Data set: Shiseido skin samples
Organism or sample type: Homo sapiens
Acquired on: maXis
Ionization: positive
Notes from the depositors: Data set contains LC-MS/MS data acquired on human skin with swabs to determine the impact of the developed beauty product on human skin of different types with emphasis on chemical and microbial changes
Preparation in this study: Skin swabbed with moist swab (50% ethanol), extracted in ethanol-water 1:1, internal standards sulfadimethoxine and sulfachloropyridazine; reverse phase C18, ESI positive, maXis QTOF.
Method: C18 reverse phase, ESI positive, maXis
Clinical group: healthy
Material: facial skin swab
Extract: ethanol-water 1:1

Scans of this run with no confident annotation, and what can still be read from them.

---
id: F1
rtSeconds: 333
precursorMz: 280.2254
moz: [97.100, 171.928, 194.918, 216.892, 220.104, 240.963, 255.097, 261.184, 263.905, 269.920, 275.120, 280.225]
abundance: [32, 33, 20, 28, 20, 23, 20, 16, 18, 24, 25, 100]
Composition C15H31NNaO2+; not identified further. This ion alone may not settle the call. Much of the strong signal is not assigned to this ion.

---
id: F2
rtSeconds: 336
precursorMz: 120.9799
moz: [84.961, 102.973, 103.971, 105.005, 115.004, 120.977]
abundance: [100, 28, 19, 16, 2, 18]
Reads as calcium adduct ion (CaCH5O4+). This scan alone may not settle the call.

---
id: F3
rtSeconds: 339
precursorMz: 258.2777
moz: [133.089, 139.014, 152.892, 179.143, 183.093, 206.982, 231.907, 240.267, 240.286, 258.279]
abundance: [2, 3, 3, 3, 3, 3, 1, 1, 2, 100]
Ion formula probably C16H36NO+. This scan alone may not settle the call.

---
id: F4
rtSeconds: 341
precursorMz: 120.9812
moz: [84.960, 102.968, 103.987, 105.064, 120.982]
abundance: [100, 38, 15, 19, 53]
Reads as calcium adduct ion (CaCH5O4+). This scan alone may not settle the call.

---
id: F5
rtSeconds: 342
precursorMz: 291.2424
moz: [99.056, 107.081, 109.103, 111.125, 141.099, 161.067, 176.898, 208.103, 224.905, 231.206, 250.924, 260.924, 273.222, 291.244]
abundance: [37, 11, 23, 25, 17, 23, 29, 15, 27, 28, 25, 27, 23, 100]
By mass alone: 109.103 C8H13+, 99.056 C4H7N2O+. No formula scored well. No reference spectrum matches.

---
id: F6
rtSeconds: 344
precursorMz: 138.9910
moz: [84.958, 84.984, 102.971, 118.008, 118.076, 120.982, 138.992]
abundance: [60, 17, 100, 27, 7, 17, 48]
Reads as inorganic or metal-containing ion.

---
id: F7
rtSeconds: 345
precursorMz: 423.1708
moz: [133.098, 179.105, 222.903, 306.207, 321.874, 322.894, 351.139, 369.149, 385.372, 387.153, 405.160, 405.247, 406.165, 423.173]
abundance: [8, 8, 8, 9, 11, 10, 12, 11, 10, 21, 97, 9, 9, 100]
ion: [null, "C11H15O2+", null, null, null, null, "C25H19O2+ (loss of C2H4N2O)", "C25H21O3+ (loss of C2H2N2)", null, "C27H19N2O+ (loss of 2 H2O)", "C27H21N2O2+ (loss of H2O)", null, null, "C27H23N2O3+ precursor"]
Ion formula probably C27H23N2O3+.

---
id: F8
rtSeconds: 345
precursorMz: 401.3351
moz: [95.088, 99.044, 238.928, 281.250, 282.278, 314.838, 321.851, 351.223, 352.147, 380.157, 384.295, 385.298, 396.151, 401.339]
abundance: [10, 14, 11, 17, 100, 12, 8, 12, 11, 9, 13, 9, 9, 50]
ion: [null, "C5H7O2+", null, "C18H33O2+ (loss of C4H12N2O2)", "C18H36NO+ (loss of C4H9NO3)", null, null, null, null, null, null, null, null, "C22H45N2O4+ precursor"]
Ion C22H45N2O4+, likely [M+H]+ of C22H44N2O4; structure open. This scan alone may not settle the call.
Chance of each structure for C22H44N2O4 [M+H]+: CCCCCCCCCCCCCCCC(=O)NCCN(CCO)CC(=O)O (0.38); not listed (0.62)

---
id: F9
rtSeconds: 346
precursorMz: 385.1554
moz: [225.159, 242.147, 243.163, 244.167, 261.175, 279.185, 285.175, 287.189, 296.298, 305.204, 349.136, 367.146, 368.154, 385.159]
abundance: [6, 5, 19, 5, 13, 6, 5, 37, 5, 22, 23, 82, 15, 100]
Precursor loses H2O to 367.146, 2 H2O to 349.136. Candidate ion formulas, none certain: C21H25N2O3S+ (87% of fragment height). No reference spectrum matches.

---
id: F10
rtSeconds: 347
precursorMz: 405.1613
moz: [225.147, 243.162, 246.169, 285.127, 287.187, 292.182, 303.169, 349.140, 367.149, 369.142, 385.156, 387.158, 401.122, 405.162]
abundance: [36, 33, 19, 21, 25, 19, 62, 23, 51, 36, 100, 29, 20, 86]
Precursor loses HF to 385.156, 2 H2O to 369.142. No formula scored well. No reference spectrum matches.

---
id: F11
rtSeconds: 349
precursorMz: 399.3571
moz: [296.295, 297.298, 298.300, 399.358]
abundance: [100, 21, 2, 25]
ion: ["C19H38NO+ (loss of C4H9NO2)", null, null, "C23H47N2O3+ precursor"]
Likely pendecamaine, CCCCCCCCCCCCCCCC(=O)NCCC[N+](C)(C)CC(=O)[O-] or a close isomer (C23H46N2O3, [M+H]+). Likely class: Carboxylic acids and derivatives.
Chance of each structure for C23H46N2O3 [M+H]+: pendecamaine, CCCCCCCCCCCCCCCC(=O)NCCC[N+](C)(C)CC(=O)[O-] (0.80); not listed (0.20)

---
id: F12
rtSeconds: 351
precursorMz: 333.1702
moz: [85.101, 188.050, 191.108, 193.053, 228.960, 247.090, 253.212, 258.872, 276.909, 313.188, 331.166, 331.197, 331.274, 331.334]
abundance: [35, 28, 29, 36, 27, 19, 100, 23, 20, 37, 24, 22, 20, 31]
Ion formula probably C14H30NaO5S+. This scan alone may not settle the call.

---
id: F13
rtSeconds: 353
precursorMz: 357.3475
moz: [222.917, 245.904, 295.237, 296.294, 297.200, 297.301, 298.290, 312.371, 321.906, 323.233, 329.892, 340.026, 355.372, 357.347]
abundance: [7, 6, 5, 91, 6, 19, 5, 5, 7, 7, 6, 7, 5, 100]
ion: [null, null, null, "C19H38NO+ (loss of C2H7NO)", null, null, null, null, null, null, null, null, null, "C21H45N2O2+ precursor"]
Ion C21H45N2O2+, likely [M+H]+ of C21H44N2O2; structure open. This scan alone may not settle the call.
Chance of each structure for C21H44N2O2 [M+H]+: 3-(hexadecanoylamino)-N,N-dimethylpropan-1-amine oxide, CCCCCCCCCCCCCCCC(=O)NCCC[N+](C)(C)[O-] (0.39); N-[3-(2-hydroxyethylamino)propyl]hexadecanamide, CCCCCCCCCCCCCCCC(=O)NCCCNCCO (0.03); not listed (0.58)

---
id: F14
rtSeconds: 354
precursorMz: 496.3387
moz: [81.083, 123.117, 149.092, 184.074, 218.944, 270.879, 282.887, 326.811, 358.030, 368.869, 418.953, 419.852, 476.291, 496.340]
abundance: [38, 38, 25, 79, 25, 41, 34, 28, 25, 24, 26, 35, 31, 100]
Ion formula probably C24H51NO7P+. This scan alone may not settle the call. Much of the strong signal is not assigned to this ion.

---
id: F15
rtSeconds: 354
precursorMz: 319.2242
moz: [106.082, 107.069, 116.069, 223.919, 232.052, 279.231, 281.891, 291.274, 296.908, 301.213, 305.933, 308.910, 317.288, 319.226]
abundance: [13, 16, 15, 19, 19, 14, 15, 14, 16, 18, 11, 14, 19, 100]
Ion formula probably C20H31O3+. This scan alone may not settle the call.

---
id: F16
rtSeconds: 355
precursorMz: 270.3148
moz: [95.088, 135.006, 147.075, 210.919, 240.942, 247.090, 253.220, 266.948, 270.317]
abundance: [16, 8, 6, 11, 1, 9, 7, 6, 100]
Ion formula probably C18H40N+. This scan alone may not settle the call.

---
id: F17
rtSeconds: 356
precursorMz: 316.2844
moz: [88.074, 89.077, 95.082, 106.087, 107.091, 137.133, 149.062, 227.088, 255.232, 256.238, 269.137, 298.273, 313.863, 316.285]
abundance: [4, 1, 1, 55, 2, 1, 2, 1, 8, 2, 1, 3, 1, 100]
ion: ["C4H10NO+", null, null, "C4H12NO2+", null, null, null, null, "C16H31O2+ (loss of C2H7NO)", null, null, "C18H36NO2+ (loss of H2O)", null, "C18H38NO3+ precursor"]
Likely N,N-bis(2-hydroxyethyl)tetradecanamide, CCCCCCCCCCCCCC(=O)N(CCO)CCO or a close isomer (C18H37NO3, [M+H]+). Likely class: Fatty Acyls.
Chance of each structure for C18H37NO3 [M+H]+: N,N-bis(2-hydroxyethyl)tetradecanamide, CCCCCCCCCCCCCC(=O)N(CCO)CCO (0.72); not listed (0.28)

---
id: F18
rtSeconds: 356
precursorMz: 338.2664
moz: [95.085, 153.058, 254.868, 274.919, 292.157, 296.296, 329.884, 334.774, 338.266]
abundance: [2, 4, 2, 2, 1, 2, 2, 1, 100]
Ion formula probably C20H36NO3+. This scan alone may not settle the call.

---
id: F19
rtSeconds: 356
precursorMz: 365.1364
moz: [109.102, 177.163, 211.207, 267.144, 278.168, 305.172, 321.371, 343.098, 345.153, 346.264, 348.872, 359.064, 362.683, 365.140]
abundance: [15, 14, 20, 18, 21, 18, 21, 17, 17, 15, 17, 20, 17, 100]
Composition C20H22NaO5+; not identified further. This ion alone may not settle the call. Much of the strong signal is not assigned to this ion.

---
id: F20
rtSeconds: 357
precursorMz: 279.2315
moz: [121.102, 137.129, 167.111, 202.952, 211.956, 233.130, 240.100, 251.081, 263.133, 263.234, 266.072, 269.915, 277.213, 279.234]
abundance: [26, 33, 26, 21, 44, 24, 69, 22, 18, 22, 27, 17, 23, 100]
Composition C18H31O2+; not identified further. This scan alone may not settle the call. Much of the strong signal is not assigned to this ion.

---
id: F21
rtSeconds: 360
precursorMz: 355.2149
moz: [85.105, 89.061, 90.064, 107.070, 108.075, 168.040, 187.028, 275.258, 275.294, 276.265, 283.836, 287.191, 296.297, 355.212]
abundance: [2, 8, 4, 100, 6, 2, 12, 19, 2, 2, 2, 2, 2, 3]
ion: [null, "C4H9O2+", null, "C4H11O3+", null, null, "C4H11O6S+ (loss of C12H24)", "C16H35O3+ (loss of SO3)", null, null, null, null, null, "C16H35O6S+ precursor"]
Likely 2-(2-dodecoxyethoxy)ethyl hydrogen sulfate, CCCCCCCCCCCCOCCOCCOS(=O)(=O)O or a close isomer (C16H34O6S, [M+H]+). Likely class: Organic sulfuric acids and derivatives.
Chance of each structure for C16H34O6S [M+H]+: 2-(2-dodecoxyethoxy)ethyl hydrogen sulfate, CCCCCCCCCCCCOCCOCCOS(=O)(=O)O (0.75); not listed (0.25)

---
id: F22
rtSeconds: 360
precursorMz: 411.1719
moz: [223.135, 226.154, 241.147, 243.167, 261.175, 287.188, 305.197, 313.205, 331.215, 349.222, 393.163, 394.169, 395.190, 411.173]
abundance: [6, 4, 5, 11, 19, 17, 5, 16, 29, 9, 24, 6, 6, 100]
Precursor loses H2O to 393.163, SO3 to 331.215. Candidate ion formulas, none certain: C23H27N2O3S+ (83% of fragment height). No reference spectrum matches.

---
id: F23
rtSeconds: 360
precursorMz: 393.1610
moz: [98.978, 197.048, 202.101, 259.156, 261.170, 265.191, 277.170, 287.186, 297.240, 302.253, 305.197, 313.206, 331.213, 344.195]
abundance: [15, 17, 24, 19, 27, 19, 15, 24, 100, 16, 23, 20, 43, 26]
Precursor loses SO3 to 313.206. No formula scored well. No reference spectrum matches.

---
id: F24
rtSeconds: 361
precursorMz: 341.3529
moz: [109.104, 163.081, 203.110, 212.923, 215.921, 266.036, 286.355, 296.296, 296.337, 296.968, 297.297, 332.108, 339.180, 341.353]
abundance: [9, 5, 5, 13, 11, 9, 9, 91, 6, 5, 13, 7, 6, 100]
ion: [null, null, null, null, null, null, null, "C19H38NO+ (loss of C2H7N)", null, null, null, null, null, "C21H45N2O+ precursor"]
Ion C21H45N2O+, likely [M+H]+ of C21H44N2O; structure open. Likely class: Fatty Acyls. This scan alone may not settle the call.
Chance of each structure for C21H44N2O [M+H]+: N-[3-(dimethylamino)propyl]hexadecanamide, CCCCCCCCCCCCCCCC(=O)NCCCN(C)C (0.40); N-[2-(dimethylamino)ethyl]heptadecanamide, CCCCCCCCCCCCCCCCC(=O)NCCN(C)C (0.05); not listed (0.55)

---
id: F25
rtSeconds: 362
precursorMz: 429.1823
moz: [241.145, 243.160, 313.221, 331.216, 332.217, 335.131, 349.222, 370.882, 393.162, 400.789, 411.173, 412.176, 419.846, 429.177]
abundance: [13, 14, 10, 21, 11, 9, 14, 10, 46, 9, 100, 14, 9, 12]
Precursor loses H2O to 411.173, 2 H2O to 393.162. No formula scored well. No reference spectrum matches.

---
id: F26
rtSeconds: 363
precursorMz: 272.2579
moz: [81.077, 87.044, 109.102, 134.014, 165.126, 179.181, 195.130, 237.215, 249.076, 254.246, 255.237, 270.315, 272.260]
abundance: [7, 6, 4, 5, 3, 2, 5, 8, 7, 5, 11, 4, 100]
Ion formula probably C16H34NO2+.

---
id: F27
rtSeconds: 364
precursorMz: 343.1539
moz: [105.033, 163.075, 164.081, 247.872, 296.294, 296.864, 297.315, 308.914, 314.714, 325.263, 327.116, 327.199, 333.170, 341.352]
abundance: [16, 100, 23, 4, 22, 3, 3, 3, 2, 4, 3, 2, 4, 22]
ion: ["C7H5O+", "C10H11O2+ (loss of C10H12O3)", null, null, null, null, null, null, null, null, null, null, null, null]
Likely Di(propylene glycol) dibenzoate, CC(COCC(C)OC(=O)c1ccccc1)OC(=O)c1ccccc1 or a close isomer (C20H22O5, [M+H]+). Likely class: Benzene and substituted derivatives.
Chance of each structure for C20H22O5 [M+H]+: Di(propylene glycol) dibenzoate, CC(COCC(C)OC(=O)c1ccccc1)OC(=O)c1ccccc1 (0.43); 2-(2-benzoyloxypropoxy)propyl benzoate, CC(COC(=O)c1ccccc1)OCC(C)OC(=O)c1ccccc1 (0.17); 2-(1-benzoyloxypropan-2-yloxy)propyl benzoate, CC(COC(=O)c1ccccc1)OC(C)COC(=O)c1ccccc1 (0.10); 3-(3-benzoyloxypropoxy)propyl benzoate, O=C(OCCCOCCCOC(=O)c1ccccc1)c1ccccc1 (0.07); not listed (0.23)

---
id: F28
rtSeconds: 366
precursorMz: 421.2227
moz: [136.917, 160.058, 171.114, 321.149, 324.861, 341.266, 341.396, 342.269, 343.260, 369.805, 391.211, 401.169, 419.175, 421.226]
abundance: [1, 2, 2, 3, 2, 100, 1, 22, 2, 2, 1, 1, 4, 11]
ion: [null, null, null, null, null, "C18H38NaO4+ (loss of SO3)", null, null, null, null, null, null, null, "C18H38NaO7S+ precursor"]
Likely 2-[2-(2-dodecoxyethoxy)ethoxy]ethyl hydrogen sulfate, CCCCCCCCCCCCOCCOCCOCCOS(=O)(=O)O or a close isomer (C18H38O7S, [M+Na]+).
Chance of each structure for C18H38O7S [M+Na]+: 2-[2-(2-dodecoxyethoxy)ethoxy]ethyl hydrogen sulfate, CCCCCCCCCCCCOCCOCCOCCOS(=O)(=O)O (0.72); not listed (0.28)

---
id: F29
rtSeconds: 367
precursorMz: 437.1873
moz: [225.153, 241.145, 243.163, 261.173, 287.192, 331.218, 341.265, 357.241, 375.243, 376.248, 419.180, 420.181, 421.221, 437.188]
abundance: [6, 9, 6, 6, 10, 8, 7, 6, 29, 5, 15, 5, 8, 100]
Precursor loses H2O to 419.180. No formula scored well. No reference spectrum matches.
